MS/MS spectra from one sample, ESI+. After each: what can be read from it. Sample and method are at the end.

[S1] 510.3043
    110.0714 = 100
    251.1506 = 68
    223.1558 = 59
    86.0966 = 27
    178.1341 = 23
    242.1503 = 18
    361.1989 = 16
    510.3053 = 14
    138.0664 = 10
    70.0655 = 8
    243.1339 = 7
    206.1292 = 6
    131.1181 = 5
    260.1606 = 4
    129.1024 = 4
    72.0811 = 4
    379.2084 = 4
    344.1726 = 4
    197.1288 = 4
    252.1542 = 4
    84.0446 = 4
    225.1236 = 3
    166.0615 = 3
C23H40N7O6+; most likely C23H39N7O6 as [M+H]+. No structure assigned. tR 148 s.
Assigned peaks: 510.3053 C23H40N7O6+ precursor; 361.1989 C17H25N6O3+ (C6H15NO3 lost); 260.1606 C11H22N3O4+; 251.1506 C12H19N4O2+; 243.1339 C11H19N2O4+; 242.1503 C11H20N3O3+; 223.1558 C11H19N4O+; 206.1292 C11H16N3O+; 178.1341 C10H16N3+; 138.0664 C6H8N3O+; 131.1181 C6H15N2O+; 129.1024 C6H13N2O+; 110.0714 C5H8N3+; 86.0966 C5H12N+; 72.0811 C4H10N+; 70.0655 C4H8N+

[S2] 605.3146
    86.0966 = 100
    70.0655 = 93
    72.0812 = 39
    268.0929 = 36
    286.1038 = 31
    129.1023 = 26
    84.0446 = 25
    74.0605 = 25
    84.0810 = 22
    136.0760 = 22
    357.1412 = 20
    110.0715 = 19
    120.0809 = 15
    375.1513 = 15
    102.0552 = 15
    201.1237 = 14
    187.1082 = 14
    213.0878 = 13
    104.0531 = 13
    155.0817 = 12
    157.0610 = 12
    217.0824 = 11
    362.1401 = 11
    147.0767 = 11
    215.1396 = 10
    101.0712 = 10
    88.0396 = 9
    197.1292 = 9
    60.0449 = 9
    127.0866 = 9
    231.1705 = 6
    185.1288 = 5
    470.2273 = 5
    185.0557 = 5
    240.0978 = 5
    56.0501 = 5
Best ion formula, uncertain: C25H45N6O11+. This ion alone may not settle the call. tR 149 s.
Assigned peaks: 375.1513 C14H23N4O8+; 286.1038 C11H16N3O6+; 268.0929 C11H14N3O5+; 240.0978 C10H14N3O4+; 231.1705 C11H23N2O3+; 217.0824 C8H13N2O5+; 215.1396 C10H19N2O3+; 201.1237 C9H17N2O3+; 197.1292 C10H17N2O2+; 187.1082 C8H15N2O3+; 185.1288 C9H17N2O2+; 185.0557 C7H9N2O4+; 157.0610 C6H9N2O3+; 155.0817 C7H11N2O2+; 147.0767 C5H11N2O3+; 136.0760 C8H10NO+; 129.1023 C6H13N2O+; 127.0866 C6H11N2O+; 120.0809 C8H10N+; 110.0715 C5H8N3+; 102.0552 C4H8NO2+; 101.0712 C4H9N2O+; 88.0396 C3H6NO2+; 86.0966 C5H12N+; 84.0810 C5H10N+; 84.0446 C4H6NO+; 74.0605 C3H8NO+; 72.0812 C4H10N+; 70.0655 C4H8N+; 60.0449 C2H6NO+; 56.0501 C3H6N+

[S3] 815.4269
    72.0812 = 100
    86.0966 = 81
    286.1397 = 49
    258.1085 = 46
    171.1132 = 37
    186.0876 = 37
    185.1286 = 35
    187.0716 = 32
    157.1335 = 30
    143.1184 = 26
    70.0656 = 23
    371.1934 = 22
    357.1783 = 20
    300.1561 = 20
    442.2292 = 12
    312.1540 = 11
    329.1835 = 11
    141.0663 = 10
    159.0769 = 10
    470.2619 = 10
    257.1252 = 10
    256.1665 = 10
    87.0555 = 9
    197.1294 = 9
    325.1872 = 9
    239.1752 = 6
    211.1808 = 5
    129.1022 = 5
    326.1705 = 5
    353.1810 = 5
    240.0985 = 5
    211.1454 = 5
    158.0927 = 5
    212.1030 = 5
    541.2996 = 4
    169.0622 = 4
Fragments with one fitting formula: 171.1132 C8H15N2O2+, 159.0769 C6H11N2O3+, 157.1335 C8H17N2O+, 143.1184 C7H15N2O+, 141.0663 C6H9N2O2+, 129.1022 C6H13N2O+, 87.0555 C3H7N2O+, 86.0966 C5H12N+, 72.0812 C4H10N+, 70.0656 C4H8N+. tR 149 s.

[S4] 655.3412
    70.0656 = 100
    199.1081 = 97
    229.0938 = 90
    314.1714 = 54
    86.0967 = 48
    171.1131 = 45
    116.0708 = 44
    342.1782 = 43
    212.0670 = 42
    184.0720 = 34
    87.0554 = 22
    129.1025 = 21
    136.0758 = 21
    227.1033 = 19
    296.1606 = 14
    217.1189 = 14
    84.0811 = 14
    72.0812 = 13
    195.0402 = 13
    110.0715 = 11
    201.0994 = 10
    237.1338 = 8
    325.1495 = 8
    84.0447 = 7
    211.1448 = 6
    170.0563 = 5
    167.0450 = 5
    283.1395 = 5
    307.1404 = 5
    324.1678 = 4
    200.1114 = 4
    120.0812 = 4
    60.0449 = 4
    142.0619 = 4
Fragments with one fitting formula: 171.1131 C8H15N2O2+, 170.0563 C6H8N3O3+, 136.0758 C8H10NO+, 129.1025 C6H13N2O+, 116.0708 C5H10NO2+, 110.0715 C5H8N3+, 87.0554 C3H7N2O+, 86.0967 C5H12N+, 84.0811 C5H10N+, 84.0447 C4H6NO+, 72.0812 C4H10N+, 70.0656 C4H8N+. tR 151 s.

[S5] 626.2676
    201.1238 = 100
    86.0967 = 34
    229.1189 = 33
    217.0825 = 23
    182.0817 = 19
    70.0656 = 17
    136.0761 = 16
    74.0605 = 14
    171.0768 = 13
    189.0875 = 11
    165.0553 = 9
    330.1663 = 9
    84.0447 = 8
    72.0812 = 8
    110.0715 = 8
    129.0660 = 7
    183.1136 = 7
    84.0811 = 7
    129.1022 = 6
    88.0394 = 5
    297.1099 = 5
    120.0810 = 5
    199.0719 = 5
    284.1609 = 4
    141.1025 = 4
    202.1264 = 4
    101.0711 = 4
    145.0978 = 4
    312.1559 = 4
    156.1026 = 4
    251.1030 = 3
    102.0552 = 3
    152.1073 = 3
Tentatively CC(C)CC(NC(=O)C(N)CC(=O)O)C(=O)NC(C(=O)NC(CC(=O)O)C(=O)NC(Cc1ccc(O)cc1)C(=O)O)C(C)O or a related isomer (C27H39N5O12, [M+H]+). Class: Polypeptides. tR 151 s.
Structure candidates for C27H39N5O12 [M+H]+, most likely first: CC(C)CC(NC(=O)C(N)CC(=O)O)C(=O)NC(C(=O)NC(CC(=O)O)C(=O)NC(Cc1ccc(O)cc1)C(=O)O)C(C)O 52%; other 48%
Assigned peaks: 330.1663 C14H24N3O6+; 284.1609 C13H22N3O4+; 229.1189 C10H17N2O4+; 217.0825 C8H13N2O5+; 201.1238 C9H17N2O3+; 199.0719 C8H11N2O4+; 189.0875 C7H13N2O4+; 183.1136 C9H15N2O2+; 182.0817 C9H12NO3+; 171.0768 C7H11N2O3+; 165.0553 C9H9O3+; 141.1025 C7H13N2O+; 136.0761 C8H10NO+; 129.1022 C6H13N2O+; 129.0660 C5H9N2O2+; 120.0810 C8H10N+; 110.0715 C5H8N3+; 88.0394 C3H6NO2+; 86.0967 C5H12N+; 84.0811 C5H10N+; 84.0447 C4H6NO+; 74.0605 C3H8NO+; 72.0812 C4H10N+; 70.0656 C4H8N+

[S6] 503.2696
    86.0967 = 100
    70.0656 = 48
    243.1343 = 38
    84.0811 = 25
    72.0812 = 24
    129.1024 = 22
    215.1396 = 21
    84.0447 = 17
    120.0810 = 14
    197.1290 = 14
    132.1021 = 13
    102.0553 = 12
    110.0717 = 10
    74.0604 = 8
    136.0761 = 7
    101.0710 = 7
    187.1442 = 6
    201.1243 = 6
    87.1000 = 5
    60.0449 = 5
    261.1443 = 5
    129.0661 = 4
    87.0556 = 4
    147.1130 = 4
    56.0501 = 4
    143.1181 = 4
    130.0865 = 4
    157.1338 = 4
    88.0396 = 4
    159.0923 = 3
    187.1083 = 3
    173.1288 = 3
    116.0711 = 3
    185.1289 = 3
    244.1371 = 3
Best ion formula, uncertain: C22H39N4O9+. tR 153 s.
Assigned peaks: 261.1443 C11H21N2O5+; 243.1343 C11H19N2O4+; 215.1396 C10H19N2O3+; 201.1243 C9H17N2O3+; 197.1290 C10H17N2O2+; 187.1442 C9H19N2O2+; 147.1130 C6H15N2O2+; 143.1181 C7H15N2O+; 136.0761 C8H10NO+; 132.1021 C6H14NO2+; 129.1024 C6H13N2O+; 129.0661 C5H9N2O2+; 120.0810 C8H10N+; 110.0717 C5H8N3+; 102.0553 C4H8NO2+; 101.0710 C4H9N2O+; 87.0556 C3H7N2O+; 86.0967 C5H12N+; 84.0811 C5H10N+; 84.0447 C4H6NO+; 74.0604 C3H8NO+; 72.0812 C4H10N+; 70.0656 C4H8N+; 60.0449 C2H6NO+; 56.0501 C3H6N+

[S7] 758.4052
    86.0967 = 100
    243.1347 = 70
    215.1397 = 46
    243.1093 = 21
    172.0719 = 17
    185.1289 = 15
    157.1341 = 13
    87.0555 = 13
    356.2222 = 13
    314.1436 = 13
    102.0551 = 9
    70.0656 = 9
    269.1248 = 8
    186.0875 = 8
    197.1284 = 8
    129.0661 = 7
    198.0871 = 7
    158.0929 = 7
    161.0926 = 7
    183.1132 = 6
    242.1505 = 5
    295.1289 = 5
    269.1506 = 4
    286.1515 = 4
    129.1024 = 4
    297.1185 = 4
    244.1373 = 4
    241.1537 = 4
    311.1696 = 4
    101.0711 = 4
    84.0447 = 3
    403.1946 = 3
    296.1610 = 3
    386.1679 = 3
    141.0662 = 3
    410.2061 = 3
C32H56N9O12+; most likely C32H55N9O12 as [M+H]+. No structure assigned. tR 155 s.
Assigned peaks: 356.2222 C22H30NO3+; 295.1289 C14H19N2O5+; 286.1515 C11H20N5O4+; 269.1248 C11H17N4O4+; 243.1347 C11H19N2O4+; 243.1093 C9H15N4O4+; 242.1505 C11H20N3O3+; 215.1397 C10H19N2O3+; 198.0871 C8H12N3O3+; 197.1284 C10H17N2O2+; 186.0875 C7H12N3O3+; 185.1289 C9H17N2O2+; 183.1132 C9H15N2O2+; 172.0719 C6H10N3O3+; 161.0926 C6H13N2O3+; 158.0929 C6H12N3O2+; 157.1341 C8H17N2O+; 129.1024 C6H13N2O+; 129.0661 C5H9N2O2+; 102.0551 C4H8NO2+; 87.0555 C3H7N2O+; 86.0967 C5H12N+; 70.0656 C4H8N+

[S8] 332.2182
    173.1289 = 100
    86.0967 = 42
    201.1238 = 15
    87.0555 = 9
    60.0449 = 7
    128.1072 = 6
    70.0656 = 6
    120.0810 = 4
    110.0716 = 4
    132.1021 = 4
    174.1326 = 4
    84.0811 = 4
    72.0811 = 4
Tentatively Ser-Ile-Leu, CCC(C)C(NC(=O)C(N)CO)C(=O)NC(CC(C)C)C(=O)O or a related isomer (C15H29N3O5, [M+H]+). Class: Carboxylic acids and derivatives. tR 156 s.
Structure candidates for C15H29N3O5 [M+H]+, most likely first: Ser-Ile-Ile, CCC(C)C(NC(=O)C(NC(=O)C(N)CO)C(C)CC)C(=O)O 16%; Ser-Ile-Leu, CCC(C)C(NC(=O)C(N)CO)C(=O)NC(CC(C)C)C(=O)O 10%; Ser-Leu-Leu, CC(C)CC(NC(=O)C(CC(C)C)NC(=O)C(N)CO)C(=O)O 4%; Ser-Leu-Ile, CCC(C)C(NC(=O)C(CC(C)C)NC(=O)C(N)CO)C(=O)O 4%; other 66%
Assigned peaks: 201.1238 C9H17N2O3+ (C6H13NO2 lost); 173.1289 C8H17N2O2+ (C7H13NO3 lost); 128.1072 C7H14NO+; 120.0810 C8H10N+; 110.0716 C5H8N3+; 87.0555 C3H7N2O+; 86.0967 C5H12N+; 70.0656 C4H8N+; 60.0449 C2H6NO+

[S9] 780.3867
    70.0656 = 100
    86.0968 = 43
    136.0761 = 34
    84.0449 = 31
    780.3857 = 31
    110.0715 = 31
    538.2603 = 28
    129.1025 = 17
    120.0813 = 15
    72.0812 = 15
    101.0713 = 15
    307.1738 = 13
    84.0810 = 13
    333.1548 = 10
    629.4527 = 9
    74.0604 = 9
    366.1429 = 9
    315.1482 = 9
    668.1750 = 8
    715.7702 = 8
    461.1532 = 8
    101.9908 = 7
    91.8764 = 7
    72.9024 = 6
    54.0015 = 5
C32H55N9NaO12+; most likely C32H55N9O12 as [M+Na]+. No structure assigned. This ion alone may not settle the call. tR 156 s.
Assigned peaks: 780.3857 C32H55N9NaO12+ precursor; 136.0761 C8H10NO+; 129.1025 C6H13N2O+; 120.0813 C8H10N+; 110.0715 C5H8N3+; 101.0713 C4H9N2O+; 86.0968 C5H12N+; 84.0810 C5H10N+; 84.0449 C4H6NO+; 74.0604 C3H8NO+; 72.0812 C4H10N+; 70.0656 C4H8N+

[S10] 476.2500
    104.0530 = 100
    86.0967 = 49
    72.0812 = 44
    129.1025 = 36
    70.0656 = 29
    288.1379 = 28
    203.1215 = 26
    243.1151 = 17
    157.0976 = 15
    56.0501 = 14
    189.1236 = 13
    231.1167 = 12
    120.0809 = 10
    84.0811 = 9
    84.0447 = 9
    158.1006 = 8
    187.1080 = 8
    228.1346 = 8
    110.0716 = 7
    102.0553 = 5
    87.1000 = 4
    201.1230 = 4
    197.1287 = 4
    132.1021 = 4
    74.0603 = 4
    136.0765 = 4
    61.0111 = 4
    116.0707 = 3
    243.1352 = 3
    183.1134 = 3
Fragments with one fitting formula: 157.0976 C7H13N2O2+, 129.1025 C6H13N2O+, 120.0809 C8H10N+, 110.0716 C5H8N3+, 102.0553 C4H8NO2+, 86.0967 C5H12N+, 84.0811 C5H10N+, 84.0447 C4H6NO+, 72.0812 C4H10N+, 70.0656 C4H8N+, 56.0501 C3H6N+. tR 156 s.

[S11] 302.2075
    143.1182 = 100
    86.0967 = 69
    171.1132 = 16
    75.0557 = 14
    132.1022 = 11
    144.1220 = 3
Tentatively Gly-Leu-Ile, CCC(C)C(NC(=O)C(CC(C)C)NC(=O)CN)C(=O)O or a related isomer (C14H27N3O4, [M+H]+). tR 157 s.
Structure candidates for C14H27N3O4 [M+H]+, most likely first: Gly-Ile-Ile, CCC(C)C(NC(=O)C(NC(=O)CN)C(C)CC)C(=O)O 17%; Gly-Leu-Ile, CCC(C)C(NC(=O)C(CC(C)C)NC(=O)CN)C(=O)O 5%; Gly-Ile-Leu, CCC(C)C(NC(=O)CN)C(=O)NC(CC(C)C)C(=O)O 4%; other 74%
Assigned peaks: 171.1132 C8H15N2O2+ (C6H13NO2 lost); 143.1182 C7H15N2O+ (C7H13NO3 lost); 132.1022 C6H14NO2+ (C8H14N2O2 lost); 86.0967 C5H12N+; 75.0557 C2H7N2O+

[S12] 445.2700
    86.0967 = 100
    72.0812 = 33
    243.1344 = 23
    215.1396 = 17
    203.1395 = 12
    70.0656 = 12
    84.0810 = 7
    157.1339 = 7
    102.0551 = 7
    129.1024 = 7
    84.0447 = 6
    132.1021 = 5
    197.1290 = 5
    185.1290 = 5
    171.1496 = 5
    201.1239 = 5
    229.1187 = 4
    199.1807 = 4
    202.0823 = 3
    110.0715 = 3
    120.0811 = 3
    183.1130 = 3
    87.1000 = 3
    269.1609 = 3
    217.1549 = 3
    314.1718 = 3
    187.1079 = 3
Candidate ion formulas, none certain: C25H37N2O5+ (94% of fragment height). If C25H37N2O5+: assigned ions: 243.1344 C11H19N2O4+, 229.1187 C10H17N2O4+, 215.1396 C10H19N2O3+, 203.1395 C9H19N2O3+, 201.1239 C9H17N2O3+, 197.1290 C10H17N2O2+, 185.1290 C9H17N2O2+, 171.1496 C9H19N2O+, 157.1339 C8H17N2O+, 132.1021 C6H14NO2+, 129.1024 C6H13N2O+, 102.0551 C4H8NO2+, 86.0967 C5H12N+, 84.0810 C5H10N+, 84.0447 C4H6NO+, 72.0812 C4H10N+, 70.0656 C4H8N+. tR 157 s.

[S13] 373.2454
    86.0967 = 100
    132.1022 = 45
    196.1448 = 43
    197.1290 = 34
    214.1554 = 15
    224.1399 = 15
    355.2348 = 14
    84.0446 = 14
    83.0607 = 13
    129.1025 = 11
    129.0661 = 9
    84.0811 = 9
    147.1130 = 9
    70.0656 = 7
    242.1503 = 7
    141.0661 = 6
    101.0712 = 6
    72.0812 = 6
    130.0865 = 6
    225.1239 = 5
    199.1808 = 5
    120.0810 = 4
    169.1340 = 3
Tentatively Gln-Leu-Ile, CCC(C)C(NC(=O)C(CC(C)C)NC(=O)C(N)CCC(N)=O)C(=O)O or a related isomer (C17H32N4O5, [M+H]+). tR 157 s.
Structure candidates for C17H32N4O5 [M+H]+, most likely first: Gln-Ile-Leu, CCC(C)C(NC(=O)C(N)CCC(N)=O)C(=O)NC(CC(C)C)C(=O)O 8%; Gln-Leu-Ile, CCC(C)C(NC(=O)C(CC(C)C)NC(=O)C(N)CCC(N)=O)C(=O)O 5%; Gln-Leu-Leu, CC(C)CC(NC(=O)C(CC(C)C)NC(=O)C(N)CCC(N)=O)C(=O)O 5%; other 82%
Assigned peaks: 355.2348 C17H31N4O4+ (H2O lost); 242.1503 C11H20N3O3+ (C6H13NO2 lost); 225.1239 C11H17N2O3+ (C6H16N2O2 lost); 224.1399 C11H18N3O2+ (C6H15NO3 lost); 214.1554 C10H20N3O2+ (C7H13NO3 lost); 199.1808 C11H23N2O+ (C6H10N2O4 lost); 197.1290 C10H17N2O2+ (C7H16N2O3 lost); 196.1448 C10H18N3O+ (C7H15NO4 lost); 147.1130 C6H15N2O2+; 141.0661 C6H9N2O2+; 132.1022 C6H14NO2+; 130.0865 C6H12NO2+; 129.1025 C6H13N2O+; 129.0661 C5H9N2O2+; 120.0810 C8H10N+; 101.0712 C4H9N2O+; 86.0967 C5H12N+; 84.0811 C5H10N+; 84.0446 C4H6NO+; 83.0607 C4H7N2+; 72.0812 C4H10N+; 70.0656 C4H8N+

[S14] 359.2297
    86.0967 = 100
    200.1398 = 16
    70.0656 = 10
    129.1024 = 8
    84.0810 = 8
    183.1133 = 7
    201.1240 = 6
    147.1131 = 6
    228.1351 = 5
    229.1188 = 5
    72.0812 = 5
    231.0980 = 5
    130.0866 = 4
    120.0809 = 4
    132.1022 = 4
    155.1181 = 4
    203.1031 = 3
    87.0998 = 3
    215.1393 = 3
Tentatively Leu-Asn-Ile, CCC(C)C(NC(=O)C(CC(N)=O)NC(=O)C(N)CC(C)C)C(=O)O or a related isomer (C16H30N4O5, [M+H]+). tR 158 s.
Structure candidates for C16H30N4O5 [M+H]+, most likely first: Leu-Asn-Ile, CCC(C)C(NC(=O)C(CC(N)=O)NC(=O)C(N)CC(C)C)C(=O)O 17%; Ile-Asn-Ile, CCC(C)C(N)C(=O)NC(CC(N)=O)C(=O)NC(C(=O)O)C(C)CC 12%; Ile-Asn-Leu, CCC(C)C(N)C(=O)NC(CC(N)=O)C(=O)NC(CC(C)C)C(=O)O 7%; Leu-Asn-Leu, CC(C)CC(N)C(=O)NC(CC(N)=O)C(=O)NC(CC(C)C)C(=O)O 6%; other 58%
Assigned peaks: 231.0980 C9H15N2O5+ (C7H16N2 lost); 229.1188 C10H17N2O4+ (C6H14N2O lost); 228.1351 C10H18N3O3+ (C6H13NO2 lost); 201.1240 C9H17N2O3+ (C7H14N2O2 lost); 200.1398 C9H18N3O2+ (C7H13NO3 lost); 183.1133 C9H15N2O2+ (C7H16N2O3 lost); 147.1131 C6H15N2O2+; 130.0866 C6H12NO2+; 129.1024 C6H13N2O+; 120.0809 C8H10N+; 86.0967 C5H12N+; 84.0810 C5H10N+; 72.0812 C4H10N+; 70.0656 C4H8N+

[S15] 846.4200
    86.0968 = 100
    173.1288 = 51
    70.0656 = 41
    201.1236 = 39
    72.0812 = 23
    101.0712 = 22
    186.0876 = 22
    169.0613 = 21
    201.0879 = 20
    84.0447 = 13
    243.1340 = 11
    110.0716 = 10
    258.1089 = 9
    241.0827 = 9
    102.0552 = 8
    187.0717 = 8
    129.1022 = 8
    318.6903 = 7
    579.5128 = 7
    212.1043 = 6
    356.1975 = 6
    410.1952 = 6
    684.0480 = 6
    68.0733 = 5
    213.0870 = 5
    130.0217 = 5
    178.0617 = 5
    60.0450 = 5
C35H60N9O15+; most likely C35H59N9O15 as [M+H]+. No structure assigned. Class: Carboxylic acids and derivatives. tR 158 s.
Assigned peaks: 356.1975 C20H26N3O3+; 258.1089 C10H16N3O5+; 243.1340 C11H19N2O4+; 213.0870 C9H13N2O4+; 201.1236 C9H17N2O3+; 187.0717 C7H11N2O4+; 186.0876 C7H12N3O3+; 178.0617 C8H8N3O2+; 173.1288 C8H17N2O2+; 169.0613 C7H9N2O3+; 129.1022 C6H13N2O+; 110.0716 C5H8N3+; 102.0552 C4H8NO2+; 101.0712 C4H9N2O+; 86.0968 C5H12N+; 84.0447 C4H6NO+; 72.0812 C4H10N+; 70.0656 C4H8N+; 60.0450 C2H6NO+

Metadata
Sample origin: Mus musculus
Instrument: Q Exactive
This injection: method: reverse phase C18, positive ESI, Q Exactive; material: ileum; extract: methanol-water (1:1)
Project: ABX 3D Mouse Plates 1-16
Keywords: 3DMouse
Accession: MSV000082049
